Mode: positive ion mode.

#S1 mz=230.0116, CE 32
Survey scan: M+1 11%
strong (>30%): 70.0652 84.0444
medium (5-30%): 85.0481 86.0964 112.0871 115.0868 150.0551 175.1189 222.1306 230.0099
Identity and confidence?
Precursor loses SO3 to 150.0551. Tentative formulas, best first: C8H8NO5S+ 0.55. The first would be C8H7NO5S as [M+H]+. Assuming C8H8NO5S+: peaks explained: 150.0551 C8H8NO2+, 84.0444 C4H6NO+. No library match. Eluted at 3.3 min.

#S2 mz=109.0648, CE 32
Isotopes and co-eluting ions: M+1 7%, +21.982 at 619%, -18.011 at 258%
strong (>30%): 94.0414 [C6H6O+•] 109.0646 [precursor]
medium (5-30%): 53.0387 [C4H5+ (loss of C3H4O)] 79.0544 [C6H7+ (loss of CH2O)] 81.0698 [C6H9+ (loss of CO)]
weak (<5%): 67.0542 [C5H7+ (loss of C2H2O)] 81.0335 [C5H5O+ (loss of C2H4)] 81.0603 91.0539 [C7H7+ (loss of H2O)] 107.0487
What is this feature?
Ion C7H9O+, likely [M+H]+ of C7H8O; structure open. A better scan would help confirm this. Estimated probability 0.90. Eluted at 3.4 min.
Possible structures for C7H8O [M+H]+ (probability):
  p-cresol, Cc1ccc(O)cc1 17%
  O-Cresol, Cc1ccccc1O 9%
  Cc1cccc(O)c1 5%
  Benzyl alcohol, OCc1ccccc1 3%
  other 66%

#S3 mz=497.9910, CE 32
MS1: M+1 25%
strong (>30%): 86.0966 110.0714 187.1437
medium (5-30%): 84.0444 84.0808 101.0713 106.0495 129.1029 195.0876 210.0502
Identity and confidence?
By mass alone: 129.1029 C6H13N2O+, 110.0714 C5H8N3+, 106.0495 C3H8NO3+, 101.0713 C4H9N2O+, 86.0966 C5H12N+, 84.0808 C5H10N+, 84.0444 C4H6NO+. Often a marker: 110.0714 (histidine immonium), 86.0966 (leucine or isoleucine immonium), 84.0808 (lysine or pipecolate immonium); isomers are possible. No confident formula. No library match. Eluted at 3.4 min.

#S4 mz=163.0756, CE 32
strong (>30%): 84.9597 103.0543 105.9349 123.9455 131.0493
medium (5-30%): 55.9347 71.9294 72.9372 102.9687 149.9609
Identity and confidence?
Likely inorganic or metal-containing ion. Estimated probability 0.80. The spectrum may be mixed. Eluted at 3.4 min.

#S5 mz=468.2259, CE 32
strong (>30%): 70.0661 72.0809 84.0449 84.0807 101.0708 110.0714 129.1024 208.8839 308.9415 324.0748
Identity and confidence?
By mass alone: 129.1024 C6H13N2O+, 110.0714 C5H8N3+, 101.0708 C4H9N2O+, 84.0807 C5H10N+, 84.0449 C4H6NO+, 72.0809 C4H10N+. Often a marker: 110.0714 (histidine immonium), 84.0807 (lysine or pipecolate immonium), 84.0449 (glutamate or glutamine fragment); isomers are possible. No confident formula. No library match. Eluted at 3.4 min.

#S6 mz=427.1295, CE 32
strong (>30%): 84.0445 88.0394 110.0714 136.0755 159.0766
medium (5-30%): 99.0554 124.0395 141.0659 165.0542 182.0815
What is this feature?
By mass alone: 159.0766 C6H11N2O3+, 141.0659 C6H9N2O2+, 136.0755 C8H10NO+, 124.0395 C6H6NO2+, 110.0714 C5H8N3+, 99.0554 C4H7N2O+, 88.0394 C3H6NO2+, 84.0445 C4H6NO+. Often a marker: 136.0755 (tyrosine immonium), 110.0714 (histidine immonium), 84.0445 (glutamate or glutamine fragment); isomers are possible. No confident formula. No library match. Eluted at 3.4 min.

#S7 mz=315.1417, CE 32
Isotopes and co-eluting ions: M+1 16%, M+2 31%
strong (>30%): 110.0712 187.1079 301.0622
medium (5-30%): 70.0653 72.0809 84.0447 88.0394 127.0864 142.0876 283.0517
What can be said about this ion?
By mass alone: 127.0864 C6H11N2O+, 110.0712 C5H8N3+, 88.0394 C3H6NO2+, 84.0447 C4H6NO+, 72.0809 C4H10N+, 70.0653 C4H8N+. Often a marker: 110.0712 (histidine immonium), 84.0447 (glutamate or glutamine fragment), 70.0653 (proline immonium); isomers are possible. No confident formula. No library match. Eluted at 3.5 min.

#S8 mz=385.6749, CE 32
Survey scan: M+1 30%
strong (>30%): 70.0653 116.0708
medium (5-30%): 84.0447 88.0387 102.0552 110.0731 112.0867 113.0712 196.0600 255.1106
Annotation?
By mass alone: 116.0708 C5H10NO2+, 113.0712 C5H9N2O+, 112.0867 C5H10N3+, 102.0552 C4H8NO2+, 84.0447 C4H6NO+, 70.0653 C4H8N+. Often a marker: 70.0653 (proline immonium); isomers are possible. No confident formula. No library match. Eluted at 3.5 min.

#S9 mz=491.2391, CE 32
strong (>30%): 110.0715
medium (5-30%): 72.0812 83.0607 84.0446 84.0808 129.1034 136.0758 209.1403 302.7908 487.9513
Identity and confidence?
By mass alone: 136.0758 C8H10NO+, 110.0715 C5H8N3+, 84.0808 C5H10N+, 84.0446 C4H6NO+, 83.0607 C4H7N2+, 72.0812 C4H10N+. Often a marker: 136.0758 (tyrosine immonium), 110.0715 (histidine immonium), 84.0446 (glutamate or glutamine fragment); isomers are possible. No confident formula. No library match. The spectrum may be mixed. Eluted at 3.5 min.

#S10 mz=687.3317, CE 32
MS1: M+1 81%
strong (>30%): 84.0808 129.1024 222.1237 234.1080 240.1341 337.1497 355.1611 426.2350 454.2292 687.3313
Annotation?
By mass alone: 129.1024 C6H13N2O+, 84.0808 C5H10N+. Often a marker: 84.0808 (lysine or pipecolate immonium); isomers are possible. No confident formula. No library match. Eluted at 3.5 min.

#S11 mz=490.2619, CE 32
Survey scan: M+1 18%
strong (>30%): 110.0713 [C5H8N3+] 129.1024 [C6H13N2O+] 490.2621 [precursor]
medium (5-30%): 84.0445 [C4H6NO+] 84.0807 [C5H10N+] 102.0549 [C4H8NO2+] 186.1243 [C8H16N3O2+] 234.1082 [C8H16N3O5+] 257.1613 [C11H21N4O3+] 344.1927 [C14H26N5O5+]
What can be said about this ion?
Ion C19H36N7O8+, likely [M+H]+ of C19H35N7O8; structure open. Class: Polypeptides. A better scan would help confirm this. Estimated probability 0.93. Eluted at 3.6 min.

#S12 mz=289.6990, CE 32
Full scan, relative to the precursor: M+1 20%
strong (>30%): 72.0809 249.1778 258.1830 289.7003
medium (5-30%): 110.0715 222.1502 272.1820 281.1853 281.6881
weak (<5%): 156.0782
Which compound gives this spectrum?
By mass alone: 72.0809 C4H10N+. No confident formula. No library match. Eluted at 3.6 min.

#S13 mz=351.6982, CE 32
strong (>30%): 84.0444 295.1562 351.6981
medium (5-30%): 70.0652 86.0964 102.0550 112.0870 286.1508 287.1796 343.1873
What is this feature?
By mass alone: 112.0870 C5H10N3+, 102.0550 C4H8NO2+, 86.0964 C5H12N+, 84.0444 C4H6NO+, 70.0652 C4H8N+. Often a marker: 86.0964 (leucine or isoleucine immonium), 84.0444 (glutamate or glutamine fragment), 70.0652 (proline immonium); isomers are possible. No confident formula. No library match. The spectrum may be mixed. Eluted at 3.6 min.

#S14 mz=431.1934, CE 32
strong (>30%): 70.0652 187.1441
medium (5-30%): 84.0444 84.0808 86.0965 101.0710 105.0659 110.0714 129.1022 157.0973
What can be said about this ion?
By mass alone: 157.0973 C7H13N2O2+, 129.1022 C6H13N2O+, 110.0714 C5H8N3+, 105.0659 C3H9N2O2+, 101.0710 C4H9N2O+, 86.0965 C5H12N+, 84.0808 C5H10N+, 84.0444 C4H6NO+, 70.0652 C4H8N+. Often a marker: 110.0714 (histidine immonium), 86.0965 (leucine or isoleucine immonium), 84.0808 (lysine or pipecolate immonium); isomers are possible. No confident formula. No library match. The spectrum may be mixed. Eluted at 3.6 min.

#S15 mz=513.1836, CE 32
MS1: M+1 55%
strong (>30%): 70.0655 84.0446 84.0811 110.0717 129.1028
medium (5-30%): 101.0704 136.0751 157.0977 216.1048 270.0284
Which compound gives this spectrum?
By mass alone: 157.0977 C7H13N2O2+, 129.1028 C6H13N2O+, 110.0717 C5H8N3+, 101.0704 C4H9N2O+, 84.0811 C5H10N+, 84.0446 C4H6NO+, 70.0655 C4H8N+. Often a marker: 110.0717 (histidine immonium), 84.0811 (lysine or pipecolate immonium), 84.0446 (glutamate or glutamine fragment); isomers are possible. No confident formula. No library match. Eluted at 3.6 min.

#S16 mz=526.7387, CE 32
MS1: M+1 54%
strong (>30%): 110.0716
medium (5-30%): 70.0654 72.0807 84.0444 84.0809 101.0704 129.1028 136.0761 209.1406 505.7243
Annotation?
By mass alone: 136.0761 C8H10NO+, 129.1028 C6H13N2O+, 110.0716 C5H8N3+, 101.0704 C4H9N2O+, 84.0809 C5H10N+, 84.0444 C4H6NO+, 72.0807 C4H10N+, 70.0654 C4H8N+. Often a marker: 110.0716 (histidine immonium), 84.0809 (lysine or pipecolate immonium), 84.0444 (glutamate or glutamine fragment); isomers are possible. No confident formula. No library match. Eluted at 3.6 min.

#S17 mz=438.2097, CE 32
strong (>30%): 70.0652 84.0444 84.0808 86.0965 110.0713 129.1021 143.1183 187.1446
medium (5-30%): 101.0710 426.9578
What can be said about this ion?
By mass alone: 143.1183 C7H15N2O+, 129.1021 C6H13N2O+, 110.0713 C5H8N3+, 101.0710 C4H9N2O+, 86.0965 C5H12N+, 84.0808 C5H10N+, 84.0444 C4H6NO+, 70.0652 C4H8N+. Often a marker: 110.0713 (histidine immonium), 86.0965 (leucine or isoleucine immonium), 84.0808 (lysine or pipecolate immonium); isomers are possible. No confident formula. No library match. The spectrum may be mixed. Eluted at 3.6 min.

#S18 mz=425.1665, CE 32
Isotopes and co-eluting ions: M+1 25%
strong (>30%): 70.0654 [C4H8N+] 84.0444 [C4H6NO+] 84.0806 [C5H10N+] 87.0552 [C3H7N2O+] 110.0717 [C5H8N3+] 216.0661 [C12H10NO3+] 237.0869 [C11H13N2O4+] 262.0732 [C16H10N2O2+•] 279.0982 [C13H15N2O5+] 296.1232 [C13H18N3O5+]
What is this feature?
Best ion formula, uncertain: C18H25N4O8+. Estimated probability 0.83. Eluted at 3.6 min.
Possible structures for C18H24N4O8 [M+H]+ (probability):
  Glu-Asn-Tyr, NC(=O)CC(NC(=O)C(N)CCC(=O)O)C(=O)NC(Cc1ccc(O)cc1)C(=O)O 19%
  Gln-Asp-Tyr, NC(=O)CCC(N)C(=O)NC(CC(=O)O)C(=O)NC(Cc1ccc(O)cc1)C(=O)O 5%
  NC(=O)CCC(NC(=O)CC(N)C(=O)NC(Cc1ccc(O)cc1)C(=O)O)C(=O)O (in silico) 3%
  other 73%

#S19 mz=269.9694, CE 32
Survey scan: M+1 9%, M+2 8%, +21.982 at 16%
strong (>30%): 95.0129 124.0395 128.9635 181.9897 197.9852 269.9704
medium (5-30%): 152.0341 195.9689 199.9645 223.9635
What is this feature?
Precursor loses CH2O2 to 223.9635, C2H2O3 to 195.9689. By mass alone: 95.0129 C5H3O2+. No confident formula. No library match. Eluted at 3.7 min.

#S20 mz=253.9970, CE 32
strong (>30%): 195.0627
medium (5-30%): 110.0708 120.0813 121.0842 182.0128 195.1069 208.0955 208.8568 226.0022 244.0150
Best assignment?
No confident formula. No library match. The spectrum may be mixed. Eluted at 3.7 min.

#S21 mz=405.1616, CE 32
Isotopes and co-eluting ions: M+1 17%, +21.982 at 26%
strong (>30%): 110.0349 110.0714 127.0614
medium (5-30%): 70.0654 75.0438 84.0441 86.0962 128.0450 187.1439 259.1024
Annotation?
Tentative formulas, best first: C15H25N4O9+ 0.86. The first would be C15H24N4O9 as [M+H]+. Assuming C15H25N4O9+: assigned ions: 259.1024 C8H19O9+, 187.1439 C9H19N2O2+, 128.0450 C4H6N3O2+, 127.0614 C4H7N4O+, 110.0714 C5H8N3+, 110.0349 C4H4N3O+, 86.0962 C5H12N+, 84.0441 C4H6NO+, 75.0438 C3H7O2+, 70.0654 C4H8N+. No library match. Eluted at 3.7 min.

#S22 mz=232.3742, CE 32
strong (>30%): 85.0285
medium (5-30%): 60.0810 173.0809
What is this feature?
No confident formula. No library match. The spectrum may be mixed. Eluted at 3.7 min.

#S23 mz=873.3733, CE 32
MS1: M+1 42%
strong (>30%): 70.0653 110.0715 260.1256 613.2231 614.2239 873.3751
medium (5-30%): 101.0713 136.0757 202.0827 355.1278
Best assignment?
By mass alone: 136.0757 C8H10NO+, 110.0715 C5H8N3+, 101.0713 C4H9N2O+, 70.0653 C4H8N+. Often a marker: 136.0757 (tyrosine immonium), 110.0715 (histidine immonium), 70.0653 (proline immonium); isomers are possible. No confident formula. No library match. Eluted at 3.8 min.

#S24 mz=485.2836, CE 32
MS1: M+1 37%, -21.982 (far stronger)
strong (>30%): 72.0805 [C4H10N+] 110.0719
medium (5-30%): 57.0577 70.0656 [C4H8N+] 84.0437 [C4H6NO+] 84.0812 [C5H10N+] 129.1029 [C6H13N2O+] 136.0759 [C8H10NO+] 195.0620
Best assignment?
Ion formula C22H42N2NaO8+; adduct and structure open. A better scan would help confirm this. Estimated probability 0.95. Eluted at 3.8 min.

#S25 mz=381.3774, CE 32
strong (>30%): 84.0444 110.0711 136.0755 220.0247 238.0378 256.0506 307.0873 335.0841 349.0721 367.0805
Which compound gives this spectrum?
By mass alone: 136.0755 C8H10NO+, 110.0711 C5H8N3+, 84.0444 C4H6NO+. Often a marker: 136.0755 (tyrosine immonium), 110.0711 (histidine immonium), 84.0444 (glutamate or glutamine fragment); isomers are possible. No confident formula. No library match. The spectrum may be mixed. Eluted at 3.8 min.

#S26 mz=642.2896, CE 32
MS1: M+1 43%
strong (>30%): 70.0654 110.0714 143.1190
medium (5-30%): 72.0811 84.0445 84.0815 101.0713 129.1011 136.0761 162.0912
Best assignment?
By mass alone: 136.0761 C8H10NO+, 110.0714 C5H8N3+, 101.0713 C4H9N2O+, 84.0445 C4H6NO+, 72.0811 C4H10N+, 70.0654 C4H8N+. Often a marker: 136.0761 (tyrosine immonium), 110.0714 (histidine immonium), 84.0445 (glutamate or glutamine fragment); isomers are possible. No confident formula. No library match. Eluted at 3.8 min.

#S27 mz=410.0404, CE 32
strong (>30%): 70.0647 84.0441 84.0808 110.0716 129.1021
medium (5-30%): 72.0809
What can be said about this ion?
By mass alone: 129.1021 C6H13N2O+, 110.0716 C5H8N3+, 84.0808 C5H10N+, 84.0441 C4H6NO+, 72.0809 C4H10N+, 70.0647 C4H8N+. Often a marker: 110.0716 (histidine immonium), 84.0808 (lysine or pipecolate immonium), 84.0441 (glutamate or glutamine fragment); isomers are possible. No confident formula. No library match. Eluted at 3.8 min.

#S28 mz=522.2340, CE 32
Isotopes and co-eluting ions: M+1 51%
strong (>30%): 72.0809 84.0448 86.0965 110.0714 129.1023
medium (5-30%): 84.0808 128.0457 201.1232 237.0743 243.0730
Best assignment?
By mass alone: 129.1023 C6H13N2O+, 110.0714 C5H8N3+, 86.0965 C5H12N+, 84.0808 C5H10N+, 84.0448 C4H6NO+, 72.0809 C4H10N+. Often a marker: 110.0714 (histidine immonium), 86.0965 (leucine or isoleucine immonium), 84.0808 (lysine or pipecolate immonium); isomers are possible. Tentative formulas, best first: C27H32N5O6+ 0.08. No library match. Eluted at 3.8 min.

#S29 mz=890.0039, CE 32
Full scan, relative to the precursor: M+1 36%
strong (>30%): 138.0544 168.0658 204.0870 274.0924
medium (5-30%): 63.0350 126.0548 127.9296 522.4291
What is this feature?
By mass alone: 168.0658 C8H10NO3+, 126.0548 C6H8NO2+. No confident formula. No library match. Eluted at 3.8 min.

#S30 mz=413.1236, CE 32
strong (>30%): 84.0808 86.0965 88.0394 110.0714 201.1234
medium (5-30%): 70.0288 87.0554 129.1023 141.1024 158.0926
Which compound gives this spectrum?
By mass alone: 158.0926 C6H12N3O2+, 141.1024 C7H13N2O+, 129.1023 C6H13N2O+, 110.0714 C5H8N3+, 88.0394 C3H6NO2+, 87.0554 C3H7N2O+, 86.0965 C5H12N+, 84.0808 C5H10N+, 70.0288 C3H4NO+. Often a marker: 110.0714 (histidine immonium), 86.0965 (leucine or isoleucine immonium), 84.0808 (lysine or pipecolate immonium); isomers are possible. Tentative formulas, best first: C15H21N6O6S+ 0.17. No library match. The spectrum may be mixed. Eluted at 3.9 min.

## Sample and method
Organism or sample type: Homo sapiens
Mass spectrometer: Thermo Q Exactive HF-X Orbitrap
Birth outcome: Not-live birth
Clinical group: normal semen quality
Material: seminal plasma
Sample: seminal quality: NSQ
Study: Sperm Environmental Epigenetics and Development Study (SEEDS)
